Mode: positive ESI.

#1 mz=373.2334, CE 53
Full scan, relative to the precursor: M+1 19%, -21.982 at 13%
55.0545	158	C4H7+
70.0652	45	C4H8N+
83.0492	68	C5H7O+
83.0856	76	C6H11+
100.0759	74	C5H10NO+
100.1122	386	C6H14N+
111.0442	144	C6H7O2+
128.0707	213	C6H10NO2+
140.0706	90	C7H10NO2+
182.1541	448	C11H20NO+
183.1573	46
210.1489	999	C12H20NO2+
211.1522	150
227.1752	88	C12H23N2O2+
228.1594	315	C12H22NO3+ (*CCCCCCNC(=O)CCCCC(=O)O)
245.1863	65	C12H25N2O3+ (*NCCCCCCNC(=O)CCCCC(=O)O)
253.1315	41
337.2119	548	C18H29N2O4+
338.2158	99
355.2225	648	C18H31N2O5+
356.2252	125
373.2329	293	precursor
Assignment: Likely O=C(O)CCCCC(=O)NCCCCCCNC(=O)CCCCC(=O)O (C18H32N2O6, [M+H]+). Confidence 0.76. Retention time: 452 s.
Candidates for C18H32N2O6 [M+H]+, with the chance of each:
- O=C(O)CCCCC(=O)NCCCCCCNC(=O)CCCCC(=O)O 76%
- other 24%

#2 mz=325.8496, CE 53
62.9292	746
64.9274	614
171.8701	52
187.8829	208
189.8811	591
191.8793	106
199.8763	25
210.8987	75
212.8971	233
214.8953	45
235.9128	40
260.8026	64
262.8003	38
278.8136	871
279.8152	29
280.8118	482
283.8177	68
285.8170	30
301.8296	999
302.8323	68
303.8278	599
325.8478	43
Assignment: Reads as inorganic or metal-containing ion. Confidence 0.80. Retention time: 452 s.

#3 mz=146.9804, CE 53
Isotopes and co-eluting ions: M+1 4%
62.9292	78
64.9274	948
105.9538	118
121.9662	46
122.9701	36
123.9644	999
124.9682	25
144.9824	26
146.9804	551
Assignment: Reads as inorganic or metal-containing ion. Confidence 0.80. Retention time: 454 s.

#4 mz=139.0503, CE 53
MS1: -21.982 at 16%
56.9650	54
66.0340	78	C4H4N+
81.0448	105	C4H5N2+
93.0449	280	C5H5N2+
98.0603	22
111.0554	45	C5H7N2O+
113.0346	24
121.0397	999	C6H5N2O+
122.0432	70
122.0714	35
139.0502	141	precursor
Assignment: Tentatively Urocanic acid, O=C(O)C=Cc1cnc[nH]1 (C6H6N2O2, [M+H]+). Confidence 0.65. Retention time: 455 s.
Candidates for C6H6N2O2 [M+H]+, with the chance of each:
- Urocanic acid, O=C(O)C=Cc1cnc[nH]1 65%
- 1H-1,4-diazepine-6-carboxylic acid, O=C(O)C1=CNC=CN=C1 18%
- other 17%

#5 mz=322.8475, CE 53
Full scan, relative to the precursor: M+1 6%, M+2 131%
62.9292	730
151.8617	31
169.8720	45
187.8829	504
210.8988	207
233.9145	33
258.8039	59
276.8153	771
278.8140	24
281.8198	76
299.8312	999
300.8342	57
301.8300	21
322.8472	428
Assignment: Reads as inorganic or metal-containing ion. Confidence 0.80. Retention time: 456 s.

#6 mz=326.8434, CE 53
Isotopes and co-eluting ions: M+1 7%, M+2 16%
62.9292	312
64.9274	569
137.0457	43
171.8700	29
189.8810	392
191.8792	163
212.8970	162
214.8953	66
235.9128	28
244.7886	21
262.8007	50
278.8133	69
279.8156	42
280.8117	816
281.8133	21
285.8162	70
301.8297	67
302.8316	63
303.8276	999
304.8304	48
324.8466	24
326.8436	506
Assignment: Reads as inorganic or metal-containing ion. Confidence 0.80. Retention time: 456 s.

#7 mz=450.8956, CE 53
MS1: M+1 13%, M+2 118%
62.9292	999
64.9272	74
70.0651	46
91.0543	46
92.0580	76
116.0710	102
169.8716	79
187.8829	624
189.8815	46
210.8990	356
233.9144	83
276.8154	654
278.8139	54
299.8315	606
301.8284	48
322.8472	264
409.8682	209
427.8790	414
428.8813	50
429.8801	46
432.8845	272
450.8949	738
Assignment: Reads as inorganic or metal-containing ion. Confidence 0.80. Retention time: 457 s.

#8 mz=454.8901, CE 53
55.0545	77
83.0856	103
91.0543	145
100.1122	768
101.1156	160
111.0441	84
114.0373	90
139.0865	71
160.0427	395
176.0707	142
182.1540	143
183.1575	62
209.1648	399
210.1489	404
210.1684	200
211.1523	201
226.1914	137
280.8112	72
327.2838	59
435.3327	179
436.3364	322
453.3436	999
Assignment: By mass alone: 139.0865 C7H11N2O+, 111.0441 C6H7O2+, 100.1122 C6H14N+, 91.0543 C7H7+, 83.0856 C6H11+, 55.0545 C4H7+. Formula: undetermined. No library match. The spectrum may be mixed. Retention time: 457 s.

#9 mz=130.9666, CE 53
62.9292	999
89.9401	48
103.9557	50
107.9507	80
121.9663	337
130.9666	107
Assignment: Reads as copper adduct ion (CuC3H4N2+). Confidence 0.93. Retention time: 458 s.

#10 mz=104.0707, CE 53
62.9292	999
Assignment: Ion formula probably C4H10NO2+. The call may need more than this one scan. Much of the strong signal is not assigned to this ion. The spectrum may be mixed. Retention time: 458 s.

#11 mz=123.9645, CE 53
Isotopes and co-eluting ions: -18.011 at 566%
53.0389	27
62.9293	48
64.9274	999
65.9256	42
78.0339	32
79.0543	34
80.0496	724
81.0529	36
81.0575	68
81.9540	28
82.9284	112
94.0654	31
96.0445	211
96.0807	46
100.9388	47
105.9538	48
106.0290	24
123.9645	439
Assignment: Reads as inorganic or metal-containing ion. Confidence 0.80. Retention time: 459 s.

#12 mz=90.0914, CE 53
57.0575	24
70.0652	85
72.0445	141
72.0809	999	C4H10N+
73.0842	44
90.0915	566	precursor
Assignment: Tentatively Dimethylethanolamine, CN(C)CCO or a related isomer (C4H11NO, [M+H]+). Likely class: Organonitrogen compounds. Confidence 0.52. Retention time: 459 s.
Candidates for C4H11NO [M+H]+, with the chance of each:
- Dimethylethanolamine, CN(C)CCO 45%
- other 55%

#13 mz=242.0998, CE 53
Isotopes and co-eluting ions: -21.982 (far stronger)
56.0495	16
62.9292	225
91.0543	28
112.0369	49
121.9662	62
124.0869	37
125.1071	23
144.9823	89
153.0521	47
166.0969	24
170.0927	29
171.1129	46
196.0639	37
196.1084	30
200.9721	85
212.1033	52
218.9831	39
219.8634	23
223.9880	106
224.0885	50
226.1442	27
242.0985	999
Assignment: Precursor loses H2O to 224.0885. By mass alone: 170.0927 C7H12N3O2+, 124.0869 C6H10N3+, 91.0543 C7H7+, 56.0495 C3H6N+. Formula: undetermined. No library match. Retention time: 460 s.

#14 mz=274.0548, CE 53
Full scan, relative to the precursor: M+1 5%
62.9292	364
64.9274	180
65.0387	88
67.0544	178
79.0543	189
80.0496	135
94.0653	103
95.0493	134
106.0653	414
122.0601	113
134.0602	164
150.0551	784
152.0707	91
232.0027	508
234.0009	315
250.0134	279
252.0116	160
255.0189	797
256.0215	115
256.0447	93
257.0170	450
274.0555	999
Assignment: Precursor loses H2O to 256.0447. By mass alone: 122.0601 C7H8NO+, 106.0653 C7H8N+, 95.0493 C6H7O+, 94.0653 C6H8N+, 80.0496 C5H6N+, 79.0543 C6H7+, 67.0544 C5H7+, 65.0387 C5H5+. Formula: undetermined. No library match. Retention time: 460 s.

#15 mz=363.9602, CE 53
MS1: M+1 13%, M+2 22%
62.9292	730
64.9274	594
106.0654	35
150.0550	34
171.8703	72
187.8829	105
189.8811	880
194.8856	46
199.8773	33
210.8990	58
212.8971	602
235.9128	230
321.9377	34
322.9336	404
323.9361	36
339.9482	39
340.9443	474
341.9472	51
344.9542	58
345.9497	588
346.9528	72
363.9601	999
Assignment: Reads as inorganic or metal-containing ion. Confidence 0.80. Retention time: 460 s.

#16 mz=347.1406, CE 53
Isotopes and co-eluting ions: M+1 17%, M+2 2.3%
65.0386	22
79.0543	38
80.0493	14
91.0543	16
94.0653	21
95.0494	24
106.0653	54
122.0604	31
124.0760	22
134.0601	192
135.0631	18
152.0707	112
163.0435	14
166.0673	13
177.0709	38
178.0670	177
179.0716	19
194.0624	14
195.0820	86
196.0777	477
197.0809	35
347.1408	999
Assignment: By mass alone: 152.0707 C8H10NO2+, 122.0604 C7H8NO+, 106.0653 C7H8N+, 79.0543 C6H7+. Formula: undetermined. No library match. Retention time: 460 s.

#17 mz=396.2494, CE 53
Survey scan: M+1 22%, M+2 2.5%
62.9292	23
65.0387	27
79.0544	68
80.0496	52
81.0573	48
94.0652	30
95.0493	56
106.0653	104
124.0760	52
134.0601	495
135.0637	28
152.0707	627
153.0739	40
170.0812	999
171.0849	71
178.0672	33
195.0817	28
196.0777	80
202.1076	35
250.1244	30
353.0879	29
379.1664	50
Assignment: Candidate ion formulas, none certain: C20H34N3O5+ (score 0.69, explains 73%). Top candidate: [M+H]+ of C20H33N3O5. If C20H34N3O5+: assigned ions: 170.0812 C8H12NO3+, 152.0707 C8H10NO2+, 134.0601 C8H8NO+, 124.0760 C7H10NO+, 106.0653 C7H8N+, 95.0493 C6H7O+, 80.0496 C5H6N+, 79.0544 C6H7+. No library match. Retention time: 461 s.

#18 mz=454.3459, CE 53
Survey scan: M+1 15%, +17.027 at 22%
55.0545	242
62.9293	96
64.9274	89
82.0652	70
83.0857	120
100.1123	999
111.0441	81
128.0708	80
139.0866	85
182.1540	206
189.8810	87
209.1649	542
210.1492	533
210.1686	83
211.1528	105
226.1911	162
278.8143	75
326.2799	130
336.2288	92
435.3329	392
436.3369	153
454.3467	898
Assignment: Tentatively O=C1CCCCC(=O)NCCCCCCNC(=O)CCCCC(=O)NCCCCCCN1 (C24H44N4O4, [M+H]+). The selected precursor is its M+1 isotope peak. Confidence 0.53. Retention time: 461 s.

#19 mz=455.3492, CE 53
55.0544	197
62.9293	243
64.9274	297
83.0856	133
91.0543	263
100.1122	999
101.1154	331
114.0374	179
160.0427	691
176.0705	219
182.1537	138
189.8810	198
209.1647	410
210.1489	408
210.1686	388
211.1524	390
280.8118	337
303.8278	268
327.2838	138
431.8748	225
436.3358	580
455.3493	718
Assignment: By mass alone: 100.1122 C6H14N+, 91.0543 C7H7+, 83.0856 C6H11+, 55.0544 C4H7+. Formula: undetermined. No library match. The spectrum may be mixed. Retention time: 461 s.

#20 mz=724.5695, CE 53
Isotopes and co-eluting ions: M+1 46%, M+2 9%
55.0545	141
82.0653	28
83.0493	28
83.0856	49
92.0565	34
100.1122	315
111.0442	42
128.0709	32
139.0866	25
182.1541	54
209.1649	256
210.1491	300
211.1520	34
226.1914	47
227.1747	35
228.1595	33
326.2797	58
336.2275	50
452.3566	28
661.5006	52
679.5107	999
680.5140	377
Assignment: By mass alone: 100.1122 C6H14N+, 55.0545 C4H7+. Formula: undetermined. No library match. Retention time: 462 s.

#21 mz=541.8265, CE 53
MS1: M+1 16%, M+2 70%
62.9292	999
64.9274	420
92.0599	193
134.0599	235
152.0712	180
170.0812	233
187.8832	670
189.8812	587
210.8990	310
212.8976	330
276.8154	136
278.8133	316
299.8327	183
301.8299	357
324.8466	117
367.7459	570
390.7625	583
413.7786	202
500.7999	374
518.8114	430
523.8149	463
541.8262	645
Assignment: Reads as inorganic or metal-containing ion. Confidence 0.65. Retention time: 462 s.

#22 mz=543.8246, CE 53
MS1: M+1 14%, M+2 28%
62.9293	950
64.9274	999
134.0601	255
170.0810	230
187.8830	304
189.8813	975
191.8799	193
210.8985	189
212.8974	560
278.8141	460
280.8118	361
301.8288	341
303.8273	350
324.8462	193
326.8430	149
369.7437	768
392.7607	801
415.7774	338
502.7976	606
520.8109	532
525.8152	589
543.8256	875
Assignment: Reads as inorganic or metal-containing ion. Confidence 0.65. Retention time: 462 s.

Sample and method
Acquired on: Thermo Q Exactive Orbitrap
Run type: pooled QC
Method: MS/MS positive mode
Run details: material: Cultured cells; chromatography: HILIC; SeQuant ZIC-pHILIC (150 x 4.2 mm, 5 um)
Data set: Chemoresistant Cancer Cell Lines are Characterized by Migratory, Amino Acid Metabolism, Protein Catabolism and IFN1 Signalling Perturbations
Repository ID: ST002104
